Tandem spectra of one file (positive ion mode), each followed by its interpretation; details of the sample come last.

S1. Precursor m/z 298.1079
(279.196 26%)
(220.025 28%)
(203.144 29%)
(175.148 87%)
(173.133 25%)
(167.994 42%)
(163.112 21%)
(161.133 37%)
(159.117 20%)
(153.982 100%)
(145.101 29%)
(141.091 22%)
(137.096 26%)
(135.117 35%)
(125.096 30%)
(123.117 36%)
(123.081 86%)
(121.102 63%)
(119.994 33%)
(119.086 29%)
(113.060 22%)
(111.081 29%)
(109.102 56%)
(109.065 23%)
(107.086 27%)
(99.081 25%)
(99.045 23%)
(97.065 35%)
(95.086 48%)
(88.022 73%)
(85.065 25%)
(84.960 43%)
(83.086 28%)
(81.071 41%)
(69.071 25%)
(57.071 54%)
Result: By mass alone: 123.081 C8H11O+, 119.086 C9H11+, 113.060 C6H9O2+, 111.081 C7H11O+, 109.065 C7H9O+, 107.086 C8H11+, 99.081 C6H11O+, 99.045 C5H7O2+, 97.065 C6H9O+, 95.086 C7H11+, 85.065 C5H9O+, 83.086 C6H11+, 81.071 C6H9+, 69.071 C5H9+, 57.071 C4H9+. Observed at 19.6 min.

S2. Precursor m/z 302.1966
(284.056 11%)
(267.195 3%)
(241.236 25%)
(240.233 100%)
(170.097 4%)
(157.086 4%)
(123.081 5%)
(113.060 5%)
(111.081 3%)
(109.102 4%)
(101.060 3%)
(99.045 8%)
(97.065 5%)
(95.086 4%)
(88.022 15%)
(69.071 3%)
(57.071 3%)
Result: Ion C15H28NO5+, likely [M+NH4]+ of C15H24O5; structure open. Some main peaks are unassigned, so the spectrum may be mixed. Observed at 19.6 min.

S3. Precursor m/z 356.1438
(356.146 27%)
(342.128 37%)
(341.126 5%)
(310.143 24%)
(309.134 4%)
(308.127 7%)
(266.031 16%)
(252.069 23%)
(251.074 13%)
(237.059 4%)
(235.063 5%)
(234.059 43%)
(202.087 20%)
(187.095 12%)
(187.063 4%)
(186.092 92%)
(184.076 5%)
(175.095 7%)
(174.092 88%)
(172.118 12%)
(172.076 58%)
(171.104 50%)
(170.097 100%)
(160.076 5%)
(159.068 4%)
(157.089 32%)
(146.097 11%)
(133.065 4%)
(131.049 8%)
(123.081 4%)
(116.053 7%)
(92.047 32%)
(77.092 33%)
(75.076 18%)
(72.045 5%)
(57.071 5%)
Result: Reads as calcium adduct ion (CaC15H28N2O3S+). Observed at 19.6 min.

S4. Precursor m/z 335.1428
(335.143 100%) precursor
(320.120 9%) C16H20N2O3S+•
(318.137 2%)
(317.132 12%) C17H21N2O2S+ loss of H2O
(292.125 8%) C15H20N2O2S+•
(241.049 4%)
(234.059 13%) C12H12NO2S+ loss of C5H11NO
(221.051 2%)
(202.087 6%) C12H12NO2+ loss of C5H11NOS
(187.095 3%)
(186.092 17%) C12H12NO+ loss of C5H11NO2S
(175.095 2%)
(174.092 29%)
(173.081 8%)
(172.108 2%)
(172.076 28%) C11H10NO+ loss of C6H13NO2S
(171.104 15%)
(170.097 57%)
(158.092 2%)
(157.089 23%) C11H11N+•
(146.097 4%) C10H12N+ loss of C7H11NO3S
(129.055 2%)
(121.029 6%) C7H5O2+
(101.060 3%) C5H9O2+
(99.044 2%)
(88.022 2%)
(84.081 32%) C5H10N+
(72.045 3%) C3H6NO+
Result: Tentatively 1-[5-(dimethylamino)naphthalen-1-yl]sulfonylpiperidin-3-ol, CN(C)c1cccc2c(S(=O)(=O)N3CCCC(O)C3)cccc12 or a related isomer (C17H22N2O3S, [M+H]+). Likely class: Naphthalenes. Observed at 19.6 min.
Chance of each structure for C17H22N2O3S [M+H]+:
1-[5-(dimethylamino)naphthalen-1-yl]sulfonylpiperidin-3-ol, CN(C)c1cccc2c(S(=O)(=O)N3CCCC(O)C3)cccc12: 0.41
1-[5-(dimethylamino)naphthalen-1-yl]sulfonylpiperidin-4-ol, CN(C)c1cccc2c(S(=O)(=O)N3CCC(O)CC3)cccc12: 0.17
CN(C)c1cccc2c(S(=O)(=O)N3CCCC3CO)cccc12: 0.04
not listed: 0.38

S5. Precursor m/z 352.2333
(338.111 3%)
(337.118 14%)
(334.073 4%)
(306.136 9%)
(274.077 4%)
(266.031 44%)
(253.072 6%)
(252.070 5%)
(251.007 3%)
(235.063 8%)
(234.059 7%)
(217.079 6%)
(203.091 4%)
(189.149 4%) C10H21O3+ loss of C6H13NO4
(187.096 6%)
(186.092 18%) C12H12NO+ loss of C4H22O6
(175.095 15%)
(174.093 18%)
(173.081 74%) C8H13O4+ loss of C8H21NO3
(172.107 6%)
(172.076 13%) C11H10NO+ loss of C5H24O6
(171.101 28%)
(170.097 30%)
(158.092 8%)
(157.089 8%)
(129.055 36%) C6H9O3+
(123.081 4%)
(101.097 7%) C6H13O+
(101.060 13%) C5H9O2+
(99.045 7%) C5H7O2+
(88.040 100%)
(84.960 19%)
(84.082 4%)
(72.082 13%)
(70.029 4%)
(57.071 3%)
Result: Ion formula C16H34NO7+; adduct and structure open. A better scan would help confirm this. Observed at 19.6 min.

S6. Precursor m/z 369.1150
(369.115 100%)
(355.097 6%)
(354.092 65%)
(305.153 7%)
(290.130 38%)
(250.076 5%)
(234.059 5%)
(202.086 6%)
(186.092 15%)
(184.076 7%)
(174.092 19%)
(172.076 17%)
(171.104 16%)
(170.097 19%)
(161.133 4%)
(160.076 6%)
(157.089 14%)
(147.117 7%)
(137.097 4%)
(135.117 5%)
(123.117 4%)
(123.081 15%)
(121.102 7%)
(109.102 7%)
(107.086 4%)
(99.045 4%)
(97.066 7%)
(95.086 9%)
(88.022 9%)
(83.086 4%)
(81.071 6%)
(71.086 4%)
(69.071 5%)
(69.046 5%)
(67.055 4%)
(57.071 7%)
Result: Candidate ion formulas, none certain: C16H22ClN4O2S+ (score 0.16, explains 96%). By mass alone: 161.133 C12H17+, 147.117 C11H15+, 137.097 C9H13O+, 135.117 C10H15+, 123.117 C9H15+, 123.081 C8H11O+, 121.102 C9H13+, 109.102 C8H13+, 107.086 C8H11+, 99.045 C5H7O2+, 97.066 C6H9O+, 95.086 C7H11+, 83.086 C6H11+, 81.071 C6H9+, 71.086 C5H11+, 69.071 C5H9+, 69.046 C3H5N2+, 67.055 C5H7+, 57.071 C4H9+. Observed at 19.6 min.

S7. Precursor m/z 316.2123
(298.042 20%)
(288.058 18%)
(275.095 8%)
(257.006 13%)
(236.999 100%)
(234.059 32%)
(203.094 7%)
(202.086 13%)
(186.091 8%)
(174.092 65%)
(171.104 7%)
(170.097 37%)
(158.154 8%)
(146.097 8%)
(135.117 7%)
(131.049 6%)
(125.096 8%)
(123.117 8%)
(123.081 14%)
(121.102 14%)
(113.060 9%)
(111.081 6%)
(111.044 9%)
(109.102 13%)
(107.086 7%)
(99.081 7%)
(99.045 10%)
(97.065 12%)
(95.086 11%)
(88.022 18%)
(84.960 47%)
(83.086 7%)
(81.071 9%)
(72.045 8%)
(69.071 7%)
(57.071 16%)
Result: Tentative composition C16H30NO5+. Some main peaks are unassigned, so the spectrum may be mixed. Observed at 19.6 min.

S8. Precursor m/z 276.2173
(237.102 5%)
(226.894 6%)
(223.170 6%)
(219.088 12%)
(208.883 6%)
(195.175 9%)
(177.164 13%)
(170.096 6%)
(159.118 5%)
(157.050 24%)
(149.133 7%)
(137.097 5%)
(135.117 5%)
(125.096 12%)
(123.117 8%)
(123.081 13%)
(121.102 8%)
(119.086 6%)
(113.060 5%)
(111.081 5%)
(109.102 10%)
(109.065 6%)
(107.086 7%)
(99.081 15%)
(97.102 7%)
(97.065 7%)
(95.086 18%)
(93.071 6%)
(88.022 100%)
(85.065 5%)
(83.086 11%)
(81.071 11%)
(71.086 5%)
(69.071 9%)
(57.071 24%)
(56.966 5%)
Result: Tentative composition C14H30NO4+. Some main peaks are unassigned, so the spectrum may be mixed. Observed at 19.6 min.

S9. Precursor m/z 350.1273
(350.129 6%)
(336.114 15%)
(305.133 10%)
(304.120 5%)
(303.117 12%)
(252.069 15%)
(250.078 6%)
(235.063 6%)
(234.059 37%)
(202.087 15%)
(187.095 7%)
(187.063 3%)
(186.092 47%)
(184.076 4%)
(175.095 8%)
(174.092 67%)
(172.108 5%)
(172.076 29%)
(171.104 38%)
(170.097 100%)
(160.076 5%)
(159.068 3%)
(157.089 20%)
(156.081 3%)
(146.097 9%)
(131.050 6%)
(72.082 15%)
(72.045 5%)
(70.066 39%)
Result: By mass alone: 146.097 C10H12N+, 72.082 C4H10N+, 72.045 C3H6NO+, 70.066 C4H8N+. Observed at 19.6 min.

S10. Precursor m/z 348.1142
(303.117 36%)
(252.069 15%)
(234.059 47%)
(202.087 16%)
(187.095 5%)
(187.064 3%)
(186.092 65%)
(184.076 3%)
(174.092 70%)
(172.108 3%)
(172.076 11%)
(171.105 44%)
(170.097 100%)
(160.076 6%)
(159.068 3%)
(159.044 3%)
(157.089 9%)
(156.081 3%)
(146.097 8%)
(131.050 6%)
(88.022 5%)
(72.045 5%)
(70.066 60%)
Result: By mass alone: 146.097 C10H12N+, 70.066 C4H8N+. Observed at 19.6 min.

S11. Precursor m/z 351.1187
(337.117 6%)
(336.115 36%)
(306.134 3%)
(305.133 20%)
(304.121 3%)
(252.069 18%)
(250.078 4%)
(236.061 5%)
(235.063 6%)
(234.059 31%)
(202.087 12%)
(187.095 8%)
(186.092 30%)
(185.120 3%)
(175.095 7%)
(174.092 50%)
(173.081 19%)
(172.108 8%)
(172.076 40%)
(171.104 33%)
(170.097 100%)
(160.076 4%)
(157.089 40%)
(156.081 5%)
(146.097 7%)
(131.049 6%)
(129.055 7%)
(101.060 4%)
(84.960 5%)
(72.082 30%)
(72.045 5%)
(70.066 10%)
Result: By mass alone: 146.097 C10H12N+, 129.055 C6H9O3+, 72.082 C4H10N+, 70.066 C4H8N+. Observed at 19.6 min.

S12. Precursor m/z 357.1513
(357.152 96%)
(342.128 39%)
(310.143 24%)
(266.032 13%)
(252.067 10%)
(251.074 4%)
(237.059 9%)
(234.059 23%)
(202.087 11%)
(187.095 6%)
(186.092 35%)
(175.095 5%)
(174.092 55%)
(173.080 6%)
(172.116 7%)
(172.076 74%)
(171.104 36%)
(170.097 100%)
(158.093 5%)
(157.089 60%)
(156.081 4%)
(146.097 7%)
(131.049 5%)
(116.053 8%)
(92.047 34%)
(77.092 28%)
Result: By mass alone: 146.097 C10H12N+. Observed at 19.6 min.

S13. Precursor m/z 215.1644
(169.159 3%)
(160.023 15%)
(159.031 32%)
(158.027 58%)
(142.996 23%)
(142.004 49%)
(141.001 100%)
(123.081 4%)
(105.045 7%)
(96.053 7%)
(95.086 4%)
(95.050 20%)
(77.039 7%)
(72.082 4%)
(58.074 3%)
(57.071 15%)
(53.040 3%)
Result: Tentative composition C12H23O3+. This spectrum alone may not be enough to confirm it. Some main peaks are unassigned, so the spectrum may be mixed. Observed at 19.6 min.

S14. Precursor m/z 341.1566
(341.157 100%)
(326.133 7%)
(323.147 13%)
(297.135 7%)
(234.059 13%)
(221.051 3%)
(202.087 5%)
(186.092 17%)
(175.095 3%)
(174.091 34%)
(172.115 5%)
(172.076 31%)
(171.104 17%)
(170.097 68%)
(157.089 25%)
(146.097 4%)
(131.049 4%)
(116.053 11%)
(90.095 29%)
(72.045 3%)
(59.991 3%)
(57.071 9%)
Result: Precursor loses H2O to 323.147. By mass alone: 146.097 C10H12N+, 57.071 C4H9+. Observed at 19.6 min.

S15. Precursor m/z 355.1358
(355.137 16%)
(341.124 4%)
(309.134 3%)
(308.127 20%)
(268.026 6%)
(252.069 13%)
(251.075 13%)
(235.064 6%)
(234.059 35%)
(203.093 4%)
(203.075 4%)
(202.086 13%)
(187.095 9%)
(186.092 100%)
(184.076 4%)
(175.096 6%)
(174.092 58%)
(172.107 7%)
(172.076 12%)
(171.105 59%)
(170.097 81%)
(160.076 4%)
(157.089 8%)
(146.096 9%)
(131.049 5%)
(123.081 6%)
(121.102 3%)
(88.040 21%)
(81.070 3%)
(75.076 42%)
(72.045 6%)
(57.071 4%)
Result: By mass alone: 88.040 C3H6NO2+, 72.045 C3H6NO+. Observed at 19.6 min.

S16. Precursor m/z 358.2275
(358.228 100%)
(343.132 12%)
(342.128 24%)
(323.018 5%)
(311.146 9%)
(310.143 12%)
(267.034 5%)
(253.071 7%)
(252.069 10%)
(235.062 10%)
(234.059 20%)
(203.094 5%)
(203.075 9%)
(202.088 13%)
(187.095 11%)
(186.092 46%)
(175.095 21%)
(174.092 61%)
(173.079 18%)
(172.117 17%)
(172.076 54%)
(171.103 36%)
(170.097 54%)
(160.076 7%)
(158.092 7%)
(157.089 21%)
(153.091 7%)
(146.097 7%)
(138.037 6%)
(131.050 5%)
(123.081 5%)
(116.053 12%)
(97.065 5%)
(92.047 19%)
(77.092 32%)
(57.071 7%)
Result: By mass alone: 146.097 C10H12N+, 123.081 C8H11O+, 97.065 C6H9O+, 57.071 C4H9+. Observed at 19.6 min.

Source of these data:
Source given for the study: environmental samples
Method: amino acid targeted analysis
Material: fracking fluid
Study: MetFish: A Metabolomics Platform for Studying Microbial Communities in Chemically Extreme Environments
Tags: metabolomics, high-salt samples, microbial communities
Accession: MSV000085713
